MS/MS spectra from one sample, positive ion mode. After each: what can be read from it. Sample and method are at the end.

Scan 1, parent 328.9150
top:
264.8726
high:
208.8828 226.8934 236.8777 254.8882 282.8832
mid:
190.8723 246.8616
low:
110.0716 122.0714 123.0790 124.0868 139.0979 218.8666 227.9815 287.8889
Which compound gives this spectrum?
Reads as inorganic or metal-containing ion. Estimated probability 0.80. tR 114 s.

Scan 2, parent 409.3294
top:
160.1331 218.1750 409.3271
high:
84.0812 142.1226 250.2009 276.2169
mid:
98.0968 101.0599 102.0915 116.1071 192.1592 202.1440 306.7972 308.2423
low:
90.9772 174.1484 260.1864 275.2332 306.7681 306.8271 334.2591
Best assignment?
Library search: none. No formula scored well. By mass alone: 160.1331 C8H18NO2+, 142.1226 C8H16NO+, 116.1071 C6H14NO+, 102.0915 C5H12NO+, 101.0599 C5H9O2+, 98.0968 C6H12N+, 84.0812 C5H10N+. tR 115 s.

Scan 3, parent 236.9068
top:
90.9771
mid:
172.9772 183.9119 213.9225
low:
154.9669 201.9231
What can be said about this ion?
Reads as inorganic or metal-containing ion. Estimated probability 0.80. tR 116 s.

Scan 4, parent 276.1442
top:
87.0446 [C4H7O2+ (loss of C8H15NO4)]
high:
216.1229 [C10H18NO4+ (loss of C2H4O2)] 276.1441 [precursor]
low:
130.0863 208.8828 226.8938 252.8710
What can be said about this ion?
Likely 2-[bis(2-acetyloxyethyl)amino]ethyl acetate, CC(=O)OCCN(CCOC(C)=O)CCOC(C)=O (C12H21NO6, [M+H]+). Class: Carboxylic acids and derivatives. Estimated probability 0.76. tR 116 s.
Chance of each structure for C12H21NO6 [M+H]+: 2-[bis(2-acetyloxyethyl)amino]ethyl acetate, CC(=O)OCCN(CCOC(C)=O)CCOC(C)=O 0.76 | not listed 0.24

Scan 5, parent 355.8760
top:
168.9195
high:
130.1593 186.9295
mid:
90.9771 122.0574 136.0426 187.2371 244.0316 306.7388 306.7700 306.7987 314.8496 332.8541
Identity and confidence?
Reads as inorganic or metal-containing ion. Estimated probability 0.80. tR 117 s.

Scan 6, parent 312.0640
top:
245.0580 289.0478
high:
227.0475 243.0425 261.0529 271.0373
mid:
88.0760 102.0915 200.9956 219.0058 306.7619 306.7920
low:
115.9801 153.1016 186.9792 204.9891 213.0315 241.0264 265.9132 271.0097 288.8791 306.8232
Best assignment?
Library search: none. No formula scored well. By mass alone: 102.0915 C5H12NO+, 88.0760 C4H10NO+. tR 117 s.

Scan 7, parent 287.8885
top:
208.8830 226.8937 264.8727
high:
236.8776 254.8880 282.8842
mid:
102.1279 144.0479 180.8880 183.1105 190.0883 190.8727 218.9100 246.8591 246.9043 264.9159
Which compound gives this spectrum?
Reads as inorganic or metal-containing ion. Estimated probability 0.80. tR 117 s.

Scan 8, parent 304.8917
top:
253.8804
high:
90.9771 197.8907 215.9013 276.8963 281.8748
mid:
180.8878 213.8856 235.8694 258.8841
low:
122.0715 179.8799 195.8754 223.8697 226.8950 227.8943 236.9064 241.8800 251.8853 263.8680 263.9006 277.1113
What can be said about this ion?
Reads as inorganic or metal-containing ion. Estimated probability 0.80. tR 118 s.

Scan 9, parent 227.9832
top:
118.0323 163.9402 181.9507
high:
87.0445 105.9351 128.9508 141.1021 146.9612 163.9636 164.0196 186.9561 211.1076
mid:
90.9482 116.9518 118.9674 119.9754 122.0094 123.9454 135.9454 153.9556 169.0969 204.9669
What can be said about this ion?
Reads as inorganic or metal-containing ion. Estimated probability 0.65. tR 119 s.

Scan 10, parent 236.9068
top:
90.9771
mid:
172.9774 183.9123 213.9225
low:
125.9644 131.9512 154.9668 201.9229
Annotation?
Reads as inorganic or metal-containing ion. Estimated probability 0.80. tR 121 s.

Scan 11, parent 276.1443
top:
87.0446 [C4H7O2+ (loss of C8H15NO4)]
high:
216.1230 [C10H18NO4+ (loss of C2H4O2)] 276.1442 [precursor]
low:
130.0864 208.8826 226.8937 252.8696
Annotation?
Likely 2-[bis(2-acetyloxyethyl)amino]ethyl acetate, CC(=O)OCCN(CCOC(C)=O)CCOC(C)=O (C12H21NO6, [M+H]+). Estimated probability 0.76. tR 122 s.
Chance of each structure for C12H21NO6 [M+H]+: 2-[bis(2-acetyloxyethyl)amino]ethyl acetate, CC(=O)OCCN(CCOC(C)=O)CCOC(C)=O 0.76 | not listed 0.24

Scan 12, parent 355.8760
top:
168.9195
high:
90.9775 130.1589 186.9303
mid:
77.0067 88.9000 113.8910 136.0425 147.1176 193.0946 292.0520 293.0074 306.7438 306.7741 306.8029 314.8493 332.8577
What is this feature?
Reads as inorganic or metal-containing ion. Estimated probability 0.80. tR 122 s.

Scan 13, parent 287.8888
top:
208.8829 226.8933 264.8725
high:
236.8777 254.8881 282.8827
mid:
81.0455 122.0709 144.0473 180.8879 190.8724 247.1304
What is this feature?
Reads as inorganic or metal-containing ion. Estimated probability 0.80. tR 122 s.

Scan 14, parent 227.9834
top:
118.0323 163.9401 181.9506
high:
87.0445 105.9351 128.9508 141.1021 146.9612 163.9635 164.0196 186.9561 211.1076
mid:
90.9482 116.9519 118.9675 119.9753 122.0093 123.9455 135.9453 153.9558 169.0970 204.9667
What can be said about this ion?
Reads as inorganic or metal-containing ion. Estimated probability 0.65. tR 124 s.

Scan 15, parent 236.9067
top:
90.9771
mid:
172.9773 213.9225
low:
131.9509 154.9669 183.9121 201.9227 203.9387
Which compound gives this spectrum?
Reads as inorganic or metal-containing ion. Estimated probability 0.80. tR 126 s.

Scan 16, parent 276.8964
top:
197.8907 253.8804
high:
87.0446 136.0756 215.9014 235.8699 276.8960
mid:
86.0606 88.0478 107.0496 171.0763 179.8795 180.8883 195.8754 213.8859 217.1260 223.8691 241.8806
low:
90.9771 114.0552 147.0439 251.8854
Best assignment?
Reads as inorganic or metal-containing ion. Estimated probability 0.80. tR 126 s.

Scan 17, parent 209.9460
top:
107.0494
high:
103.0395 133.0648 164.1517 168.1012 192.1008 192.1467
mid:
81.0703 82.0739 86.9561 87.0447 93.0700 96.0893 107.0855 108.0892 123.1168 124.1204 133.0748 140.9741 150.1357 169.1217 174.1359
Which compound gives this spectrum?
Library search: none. No formula scored well. tR 127 s.

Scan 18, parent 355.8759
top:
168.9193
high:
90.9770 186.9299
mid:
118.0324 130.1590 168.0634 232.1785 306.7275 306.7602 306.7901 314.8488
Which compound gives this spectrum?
Reads as inorganic or metal-containing ion. Estimated probability 0.80. tR 128 s.

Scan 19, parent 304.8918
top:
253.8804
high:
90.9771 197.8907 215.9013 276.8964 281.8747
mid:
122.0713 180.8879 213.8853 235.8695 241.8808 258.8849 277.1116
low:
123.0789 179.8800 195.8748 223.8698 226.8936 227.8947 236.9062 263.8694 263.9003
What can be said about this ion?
Reads as inorganic or metal-containing ion. Estimated probability 0.80. tR 128 s.

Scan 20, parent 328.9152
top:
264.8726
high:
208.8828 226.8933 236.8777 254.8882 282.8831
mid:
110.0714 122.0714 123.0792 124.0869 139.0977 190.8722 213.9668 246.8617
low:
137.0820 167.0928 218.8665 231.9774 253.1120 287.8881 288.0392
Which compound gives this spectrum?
Reads as inorganic or metal-containing ion. Estimated probability 0.80. tR 128 s.

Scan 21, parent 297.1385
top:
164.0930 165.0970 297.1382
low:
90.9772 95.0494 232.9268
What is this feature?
Composition C12H18N5O4+; not identified further. The selected precursor is its M+1 isotope peak. tR 129 s.

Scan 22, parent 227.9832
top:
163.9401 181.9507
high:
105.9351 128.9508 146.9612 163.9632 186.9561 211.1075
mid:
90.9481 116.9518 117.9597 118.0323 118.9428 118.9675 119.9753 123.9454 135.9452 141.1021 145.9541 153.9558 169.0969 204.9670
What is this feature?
Reads as inorganic or metal-containing ion. Estimated probability 0.80. tR 130 s.

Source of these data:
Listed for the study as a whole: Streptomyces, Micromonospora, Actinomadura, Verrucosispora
Acquired on: Q Exactive
Sample metadata: strain: PTE-001; medium: medium A1; extract: ethyl acetate; method: Q Exactive, C18, positive mode; material: bacterial culture crude extract; time: 7 days
Project: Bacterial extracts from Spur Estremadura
